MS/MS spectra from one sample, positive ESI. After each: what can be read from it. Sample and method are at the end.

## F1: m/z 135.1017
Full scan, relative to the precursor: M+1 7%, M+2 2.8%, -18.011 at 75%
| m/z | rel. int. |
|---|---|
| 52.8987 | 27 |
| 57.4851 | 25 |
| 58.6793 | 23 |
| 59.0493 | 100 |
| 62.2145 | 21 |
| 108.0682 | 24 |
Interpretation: Ion C6H15O3+, likely [M+H]+ of C6H14O3; structure open. Some main peaks are unassigned, so the spectrum may be mixed. RT 11.0 min. Energy setting: 35.

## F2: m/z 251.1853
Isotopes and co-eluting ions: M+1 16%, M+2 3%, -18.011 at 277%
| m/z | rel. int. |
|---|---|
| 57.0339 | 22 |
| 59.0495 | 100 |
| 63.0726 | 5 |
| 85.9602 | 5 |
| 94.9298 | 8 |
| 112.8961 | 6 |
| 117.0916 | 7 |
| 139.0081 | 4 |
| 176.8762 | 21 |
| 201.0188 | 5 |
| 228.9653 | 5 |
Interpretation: Ion C12H27O5+, likely [M+H]+ of C12H26O5; structure open. Likely class: Organooxygen compounds. This scan alone may not settle the call. RT 11.0 min. Energy setting: 35.
Ranked candidates for C12H26O5 [M+H]+: Tetrapropylene glycol, CC(O)COC(C)COC(C)COC(C)CO: 0.48; CC(O)COCC(C)OC(C)COCC(C)O: 0.06; 1-[2-[2-(2-hydroxypropoxy)propoxy]propoxy]propan-2-ol, CC(O)COCC(C)OCC(C)OCC(C)O: 0.05; 3-[3-[3-(3-hydroxypropoxy)propoxy]propoxy]propan-1-ol, OCCCOCCCOCCCOCCCO: 0.03; not listed: 0.38

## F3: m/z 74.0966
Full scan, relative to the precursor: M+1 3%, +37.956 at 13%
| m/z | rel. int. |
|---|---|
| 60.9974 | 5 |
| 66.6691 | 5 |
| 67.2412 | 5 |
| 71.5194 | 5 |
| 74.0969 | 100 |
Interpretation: Composition C4H12N+; not identified further. This scan alone may not settle the call. RT 11.0 min. Energy setting: 35.

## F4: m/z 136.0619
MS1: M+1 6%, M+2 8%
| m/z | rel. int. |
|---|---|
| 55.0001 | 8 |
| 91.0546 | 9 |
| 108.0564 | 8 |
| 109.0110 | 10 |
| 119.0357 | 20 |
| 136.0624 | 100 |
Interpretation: Precursor loses NH3 to 119.0357. Composition C5H6N5+; not identified further. RT 11.0 min. Energy setting: 35.

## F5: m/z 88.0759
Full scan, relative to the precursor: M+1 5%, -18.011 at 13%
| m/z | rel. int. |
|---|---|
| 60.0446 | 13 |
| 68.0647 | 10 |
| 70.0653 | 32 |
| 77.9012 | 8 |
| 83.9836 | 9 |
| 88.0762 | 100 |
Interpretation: Precursor loses H2O to 70.0653, C2H4 to 60.0446. Peaks explained: 70.0653 C4H8N+, 60.0446 C2H6NO+. Composition C4H10NO+; not identified further. RT 11.1 min. Energy setting: 35.
Ranked candidates: Diethanolamine, OCCNCCO as [M+H-H2O]+: 0.30; 2-methylazetidin-3-ol, CC1NCC1O as [M+H]+: 0.03; not listed: 0.67

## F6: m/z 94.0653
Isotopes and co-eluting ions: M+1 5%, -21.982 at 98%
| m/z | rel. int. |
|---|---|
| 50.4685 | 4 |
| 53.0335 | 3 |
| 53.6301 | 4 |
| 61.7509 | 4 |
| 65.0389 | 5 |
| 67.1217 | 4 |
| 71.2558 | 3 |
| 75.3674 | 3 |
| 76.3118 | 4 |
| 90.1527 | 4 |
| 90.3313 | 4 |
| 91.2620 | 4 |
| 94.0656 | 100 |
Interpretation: Composition C6H8N+; not identified further. This scan alone may not settle the call. RT 11.1 min. Energy setting: 35.

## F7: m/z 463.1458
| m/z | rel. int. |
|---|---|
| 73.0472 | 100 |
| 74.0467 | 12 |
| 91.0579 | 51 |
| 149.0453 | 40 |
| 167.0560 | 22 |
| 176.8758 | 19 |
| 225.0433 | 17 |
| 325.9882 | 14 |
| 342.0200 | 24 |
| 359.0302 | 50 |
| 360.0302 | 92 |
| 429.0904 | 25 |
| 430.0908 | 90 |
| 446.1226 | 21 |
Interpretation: Reads as siloxane background ion. RT 11.1 min. Energy setting: 35.

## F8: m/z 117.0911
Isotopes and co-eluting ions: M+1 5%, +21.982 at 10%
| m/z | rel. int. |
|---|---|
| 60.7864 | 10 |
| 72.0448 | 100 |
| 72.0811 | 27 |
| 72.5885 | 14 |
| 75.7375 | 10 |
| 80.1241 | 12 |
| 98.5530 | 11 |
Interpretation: Ion C6H13O2+, likely [M+H]+ of C6H12O2; structure open. Some main peaks are unassigned, so the spectrum may be mixed. RT 11.1 min. Energy setting: 35.

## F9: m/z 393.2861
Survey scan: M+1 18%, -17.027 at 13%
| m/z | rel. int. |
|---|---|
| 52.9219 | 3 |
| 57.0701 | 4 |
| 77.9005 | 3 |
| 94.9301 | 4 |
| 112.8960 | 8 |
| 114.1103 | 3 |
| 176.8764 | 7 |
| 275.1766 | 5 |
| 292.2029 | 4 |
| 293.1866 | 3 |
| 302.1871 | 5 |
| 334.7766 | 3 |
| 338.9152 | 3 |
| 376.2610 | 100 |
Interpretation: Precursor loses NH3 to 376.2610. Tentative composition C21H37N4O3+. This scan alone may not settle the call. RT 11.1 min. Energy setting: 35.

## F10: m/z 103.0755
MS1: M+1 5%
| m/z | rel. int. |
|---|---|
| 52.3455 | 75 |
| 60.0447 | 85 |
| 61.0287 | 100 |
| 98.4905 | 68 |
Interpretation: Precursor loses C3H6 to 61.0287. Ion C5H11O2+, likely [M+H]+ of C5H10O2; structure open. Some main peaks are unassigned, so the spectrum may be mixed. RT 11.1 min. Energy setting: 35.

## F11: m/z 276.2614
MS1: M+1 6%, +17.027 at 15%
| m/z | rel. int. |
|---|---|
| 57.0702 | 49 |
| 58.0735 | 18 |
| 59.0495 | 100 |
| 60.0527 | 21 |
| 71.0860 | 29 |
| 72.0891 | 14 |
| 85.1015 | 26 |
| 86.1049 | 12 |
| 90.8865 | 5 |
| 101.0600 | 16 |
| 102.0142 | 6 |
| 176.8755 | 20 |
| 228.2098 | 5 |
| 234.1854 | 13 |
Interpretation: Ion C16H35O3+, likely [M+H]+ of C16H34O3; structure open. What was isolated is the M+1 isotope of that ion. RT 11.1 min. Energy setting: 35.

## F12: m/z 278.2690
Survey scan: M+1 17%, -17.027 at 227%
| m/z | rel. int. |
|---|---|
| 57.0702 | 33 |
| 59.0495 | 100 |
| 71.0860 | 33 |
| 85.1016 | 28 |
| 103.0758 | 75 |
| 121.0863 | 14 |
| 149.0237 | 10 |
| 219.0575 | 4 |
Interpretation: Fragment formulas: 103.0758 C5H11O2+, 71.0860 C5H11+, 59.0495 C3H7O+. [M+NH4]+ of C15H32O3; a weak lead is 1-[2-(2-methoxyethoxy)ethoxy]decane, CCCCCCCCCCOCCOCCOC or something close to it. Likely class: Organooxygen compounds. RT 11.1 min. Energy setting: 35.
Ranked candidates for C15H32O3 [M+NH4]+: 1-[2-(2-methoxyethoxy)ethoxy]decane, CCCCCCCCCCOCCOCCOC: 0.52; 2-(1-decoxypropan-2-yloxy)ethanol, CCCCCCCCCCOCC(C)OCCO: 0.04; not listed: 0.44

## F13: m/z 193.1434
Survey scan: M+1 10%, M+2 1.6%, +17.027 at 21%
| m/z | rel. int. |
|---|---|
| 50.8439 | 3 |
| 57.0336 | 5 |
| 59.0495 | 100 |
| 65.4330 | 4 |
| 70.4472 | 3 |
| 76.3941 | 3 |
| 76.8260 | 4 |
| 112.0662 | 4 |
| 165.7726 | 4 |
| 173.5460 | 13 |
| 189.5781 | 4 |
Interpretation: Main product ions: 59.0495 C3H7O+, 57.0336 C3H5O+. Ion C9H21O4+, likely [M+H]+ of C9H20O4; structure open. RT 11.1 min. Energy setting: 35.
Ranked candidates for C9H20O4 [M+H]+: 2-[2-(2-hydroxypropoxy)propoxy]propan-1-ol, CC(O)COC(C)COC(C)CO: 0.30; 3-[3-(3-hydroxypropoxy)propoxy]propan-1-ol, OCCCOCCCOCCCO: 0.11; CC(CO)OCCCOCCCO (in silico): 0.03; not listed: 0.56

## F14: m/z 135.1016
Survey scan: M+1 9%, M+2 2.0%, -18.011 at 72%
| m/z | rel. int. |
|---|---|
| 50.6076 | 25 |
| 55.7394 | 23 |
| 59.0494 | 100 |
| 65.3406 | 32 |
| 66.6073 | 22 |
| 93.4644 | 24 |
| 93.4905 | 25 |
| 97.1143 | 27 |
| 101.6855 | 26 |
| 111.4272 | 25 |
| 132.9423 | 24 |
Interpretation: Ion C6H15O3+, likely [M+H]+ of C6H14O3; structure open. Some main peaks are unassigned, so the spectrum may be mixed. RT 11.1 min. Energy setting: 35.

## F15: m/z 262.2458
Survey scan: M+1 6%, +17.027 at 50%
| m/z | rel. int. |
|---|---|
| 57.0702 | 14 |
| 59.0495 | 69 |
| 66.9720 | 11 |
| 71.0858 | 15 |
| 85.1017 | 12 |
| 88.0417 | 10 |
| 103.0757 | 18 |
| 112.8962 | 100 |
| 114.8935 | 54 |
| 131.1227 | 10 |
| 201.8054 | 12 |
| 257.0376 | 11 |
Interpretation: Composition C15H33O3+; not identified further. What was isolated is the M+1 isotope of that ion. RT 11.1 min. Energy setting: 35.

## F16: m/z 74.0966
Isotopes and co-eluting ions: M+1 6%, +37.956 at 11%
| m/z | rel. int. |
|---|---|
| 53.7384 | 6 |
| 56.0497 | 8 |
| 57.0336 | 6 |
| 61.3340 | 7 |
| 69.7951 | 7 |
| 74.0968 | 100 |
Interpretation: Composition C4H12N+; not identified further. RT 11.1 min. Energy setting: 35.

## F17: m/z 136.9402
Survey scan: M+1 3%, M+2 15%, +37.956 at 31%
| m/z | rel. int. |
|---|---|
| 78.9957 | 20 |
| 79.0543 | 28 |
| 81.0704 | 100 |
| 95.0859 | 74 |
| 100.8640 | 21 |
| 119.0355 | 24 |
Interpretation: No formula scored well. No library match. RT 11.1 min. Energy setting: 35.

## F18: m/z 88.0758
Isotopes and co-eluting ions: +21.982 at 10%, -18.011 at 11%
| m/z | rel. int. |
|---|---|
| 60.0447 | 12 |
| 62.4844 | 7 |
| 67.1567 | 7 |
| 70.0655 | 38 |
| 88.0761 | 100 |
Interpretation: Precursor loses H2O to 70.0655, C2H4 to 60.0447. Fragments: 70.0655 C4H8N+, 60.0447 C2H6NO+. Ion C4H10NO+, likely [M+H]+ of C4H9NO; structure open. RT 11.1 min. Energy setting: 35.

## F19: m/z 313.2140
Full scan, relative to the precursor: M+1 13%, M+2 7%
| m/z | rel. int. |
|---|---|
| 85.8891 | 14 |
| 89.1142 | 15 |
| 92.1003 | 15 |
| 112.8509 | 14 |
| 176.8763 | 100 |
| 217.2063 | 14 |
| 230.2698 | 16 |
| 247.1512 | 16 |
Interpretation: Composition C16H34KO3+; not identified further. This ion alone may not settle the call. Some main peaks are unassigned, so the spectrum may be mixed. RT 11.1 min. Energy setting: 35.

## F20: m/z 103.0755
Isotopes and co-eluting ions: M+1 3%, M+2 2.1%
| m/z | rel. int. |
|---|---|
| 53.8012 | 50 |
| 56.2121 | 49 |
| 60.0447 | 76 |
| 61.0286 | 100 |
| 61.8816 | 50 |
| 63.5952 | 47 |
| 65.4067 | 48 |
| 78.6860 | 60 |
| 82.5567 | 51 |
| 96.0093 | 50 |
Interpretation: Precursor loses C3H6 to 61.0286. Ion C5H11O2+, likely [M+H]+ of C5H10O2; structure open. Some main peaks are unassigned, so the spectrum may be mixed. RT 11.2 min. Energy setting: 35.

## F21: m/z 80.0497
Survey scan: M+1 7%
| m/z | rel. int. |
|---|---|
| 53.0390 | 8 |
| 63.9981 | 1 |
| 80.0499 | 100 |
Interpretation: Precursor loses HCN to 53.0390. Composition C5H6N+; not identified further. May be an in-source fragment. RT 11.2 min. Energy setting: 35.

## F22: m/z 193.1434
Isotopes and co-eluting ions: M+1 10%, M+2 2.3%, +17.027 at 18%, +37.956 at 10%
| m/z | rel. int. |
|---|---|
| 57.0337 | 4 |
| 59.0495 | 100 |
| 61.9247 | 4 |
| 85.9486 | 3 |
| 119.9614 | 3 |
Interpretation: Fragment formulas: 59.0495 C3H7O+, 57.0337 C3H5O+. Ion C9H21O4+, likely [M+H]+ of C9H20O4; structure open. RT 11.2 min. Energy setting: 35.
Ranked candidates for C9H20O4 [M+H]+: 2-[2-(2-hydroxypropoxy)propoxy]propan-1-ol, CC(O)COC(C)COC(C)CO: 0.30; 3-[3-(3-hydroxypropoxy)propoxy]propan-1-ol, OCCCOCCCOCCCO: 0.10; CC(CO)OCCCOCCCO (in silico): 0.03; not listed: 0.57

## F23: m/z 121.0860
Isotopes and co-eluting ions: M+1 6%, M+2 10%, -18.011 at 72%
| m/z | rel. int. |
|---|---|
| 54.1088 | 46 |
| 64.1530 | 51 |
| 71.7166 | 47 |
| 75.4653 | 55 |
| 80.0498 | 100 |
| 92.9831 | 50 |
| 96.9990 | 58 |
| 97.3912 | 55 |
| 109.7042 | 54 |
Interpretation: Tentative composition C5H13O3+. Some main peaks are unassigned, so the spectrum may be mixed. RT 11.2 min. Energy setting: 35.

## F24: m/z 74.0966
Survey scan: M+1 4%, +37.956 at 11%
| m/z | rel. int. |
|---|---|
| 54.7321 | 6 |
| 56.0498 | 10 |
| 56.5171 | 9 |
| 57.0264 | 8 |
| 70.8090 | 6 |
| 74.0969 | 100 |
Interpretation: Composition C4H12N+; not identified further. This scan alone may not settle the call. RT 11.2 min. Energy setting: 35.

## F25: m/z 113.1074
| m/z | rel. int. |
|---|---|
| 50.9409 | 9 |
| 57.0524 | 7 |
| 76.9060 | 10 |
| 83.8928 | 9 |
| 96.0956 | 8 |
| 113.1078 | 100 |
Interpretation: Tentative composition C6H13N2+. The spectrum may be mixed. RT 11.2 min. Energy setting: 35.

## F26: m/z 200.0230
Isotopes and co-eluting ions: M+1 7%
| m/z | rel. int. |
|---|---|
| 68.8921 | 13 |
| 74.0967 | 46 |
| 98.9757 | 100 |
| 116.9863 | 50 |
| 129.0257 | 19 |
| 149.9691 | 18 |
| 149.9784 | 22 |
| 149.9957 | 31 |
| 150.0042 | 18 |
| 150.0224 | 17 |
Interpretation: Reads as inorganic or metal-containing ion. This scan alone may not settle the call. RT 11.2 min. Energy setting: 35.

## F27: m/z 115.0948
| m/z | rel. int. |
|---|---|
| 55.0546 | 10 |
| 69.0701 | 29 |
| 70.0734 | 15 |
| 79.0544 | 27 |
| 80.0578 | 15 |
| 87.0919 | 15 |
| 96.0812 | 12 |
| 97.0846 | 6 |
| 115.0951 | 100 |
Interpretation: Precursor loses H2O + NH3 to 80.0578, CH3NO to 70.0734. [M+H]+ of C6H11NO; best candidate, uncertain: Caprolactam, OC1=NCCCCC1. What was isolated is the M+1 isotope of that ion. The spectrum may be mixed. RT 11.3 min. Energy setting: 35.

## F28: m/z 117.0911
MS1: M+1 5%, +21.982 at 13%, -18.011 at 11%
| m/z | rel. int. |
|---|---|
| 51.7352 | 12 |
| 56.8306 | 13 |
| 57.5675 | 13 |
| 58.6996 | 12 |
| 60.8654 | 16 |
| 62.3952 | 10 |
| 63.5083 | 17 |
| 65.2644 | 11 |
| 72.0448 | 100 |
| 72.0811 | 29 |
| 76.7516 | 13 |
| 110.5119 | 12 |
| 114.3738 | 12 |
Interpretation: Ion C6H13O2+, likely [M+H]+ of C6H12O2; structure open. Some main peaks are unassigned, so the spectrum may be mixed. RT 11.3 min. Energy setting: 35.

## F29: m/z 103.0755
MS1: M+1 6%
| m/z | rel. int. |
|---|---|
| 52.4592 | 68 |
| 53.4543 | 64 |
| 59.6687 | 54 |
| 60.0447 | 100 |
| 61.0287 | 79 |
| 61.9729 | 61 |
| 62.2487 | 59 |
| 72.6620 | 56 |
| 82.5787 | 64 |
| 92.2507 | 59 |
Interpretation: Precursor loses C3H6 to 61.0287. Ion C5H11O2+, likely [M+H]+ of C5H10O2; structure open. Some main peaks are unassigned, so the spectrum may be mixed. RT 11.3 min. Energy setting: 35.

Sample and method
Sample origin: Vibrio cholerae
MS platform: Thermo Fusion Orbitrap
Study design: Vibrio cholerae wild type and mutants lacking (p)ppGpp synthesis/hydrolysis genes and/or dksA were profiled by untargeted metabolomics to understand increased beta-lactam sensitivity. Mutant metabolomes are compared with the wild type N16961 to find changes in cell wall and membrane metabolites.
Sample: genotype: wild type; material: bacterial cells; strain: N16961 background; method: hilic pos
Study: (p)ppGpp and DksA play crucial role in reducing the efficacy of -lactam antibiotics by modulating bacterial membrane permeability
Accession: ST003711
